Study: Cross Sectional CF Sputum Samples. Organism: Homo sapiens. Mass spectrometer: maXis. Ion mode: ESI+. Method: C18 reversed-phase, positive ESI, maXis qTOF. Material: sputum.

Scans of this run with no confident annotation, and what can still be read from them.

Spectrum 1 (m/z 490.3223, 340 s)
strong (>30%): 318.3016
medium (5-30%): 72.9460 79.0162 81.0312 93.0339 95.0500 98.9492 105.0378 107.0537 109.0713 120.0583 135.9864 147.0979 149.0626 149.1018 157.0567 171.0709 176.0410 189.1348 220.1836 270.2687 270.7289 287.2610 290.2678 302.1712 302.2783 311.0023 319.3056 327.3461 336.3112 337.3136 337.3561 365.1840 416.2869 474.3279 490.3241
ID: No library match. Formula: undetermined. Fragments with one fitting formula: 95.0500 C6H7O+, 93.0339 C6H5O+.

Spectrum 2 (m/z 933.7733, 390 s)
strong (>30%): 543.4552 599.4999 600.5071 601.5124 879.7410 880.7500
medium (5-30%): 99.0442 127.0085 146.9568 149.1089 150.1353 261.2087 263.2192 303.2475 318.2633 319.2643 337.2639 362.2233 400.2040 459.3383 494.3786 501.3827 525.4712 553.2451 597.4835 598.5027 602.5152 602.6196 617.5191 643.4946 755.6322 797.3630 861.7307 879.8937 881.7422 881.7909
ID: Ion formula probably C57H105O9+.

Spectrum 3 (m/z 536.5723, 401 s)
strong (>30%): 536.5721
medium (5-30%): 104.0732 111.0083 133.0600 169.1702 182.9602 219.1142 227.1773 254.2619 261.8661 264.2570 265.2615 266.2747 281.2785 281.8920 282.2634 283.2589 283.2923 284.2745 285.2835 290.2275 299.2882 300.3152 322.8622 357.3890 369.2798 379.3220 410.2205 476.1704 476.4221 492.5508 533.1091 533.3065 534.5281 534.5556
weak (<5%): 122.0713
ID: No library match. Formula: undetermined. Fragments with one fitting formula: 169.1702 C10H21N2+, 111.0083 C5H3O3+.

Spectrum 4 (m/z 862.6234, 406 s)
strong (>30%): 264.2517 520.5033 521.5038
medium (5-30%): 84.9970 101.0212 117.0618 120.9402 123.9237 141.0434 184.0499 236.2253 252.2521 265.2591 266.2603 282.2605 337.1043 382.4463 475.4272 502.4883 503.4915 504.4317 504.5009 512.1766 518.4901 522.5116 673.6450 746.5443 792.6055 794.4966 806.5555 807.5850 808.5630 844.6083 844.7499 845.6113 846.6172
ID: Composition C46H88NO13+; not identified further. This scan alone may not settle the call.

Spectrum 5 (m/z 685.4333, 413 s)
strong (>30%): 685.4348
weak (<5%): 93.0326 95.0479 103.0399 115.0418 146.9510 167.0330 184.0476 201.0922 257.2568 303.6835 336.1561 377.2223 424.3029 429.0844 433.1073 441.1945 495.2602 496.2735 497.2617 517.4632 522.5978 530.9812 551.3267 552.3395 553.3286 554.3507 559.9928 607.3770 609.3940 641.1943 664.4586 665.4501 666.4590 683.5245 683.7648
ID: Ion formula probably C42H63NaO4P+. This ion alone may not settle the call.

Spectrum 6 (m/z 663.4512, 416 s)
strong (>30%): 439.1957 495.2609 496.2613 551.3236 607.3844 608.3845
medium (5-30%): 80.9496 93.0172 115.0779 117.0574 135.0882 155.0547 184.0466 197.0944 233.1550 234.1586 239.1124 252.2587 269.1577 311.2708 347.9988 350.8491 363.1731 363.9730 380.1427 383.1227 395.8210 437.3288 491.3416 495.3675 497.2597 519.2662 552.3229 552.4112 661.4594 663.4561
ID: Composition C42H64O4P+; not identified further. This scan alone may not settle the call. Some main peaks are unassigned, so the spectrum may be mixed.

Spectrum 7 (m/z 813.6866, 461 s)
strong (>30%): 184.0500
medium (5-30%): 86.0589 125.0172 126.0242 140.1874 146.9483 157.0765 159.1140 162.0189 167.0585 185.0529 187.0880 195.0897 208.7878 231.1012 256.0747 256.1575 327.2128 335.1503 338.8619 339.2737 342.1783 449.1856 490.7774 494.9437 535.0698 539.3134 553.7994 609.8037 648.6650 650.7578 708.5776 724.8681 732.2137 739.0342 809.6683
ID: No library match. Formula: undetermined. Fragments with one fitting formula: 86.0589 C4H8NO+.
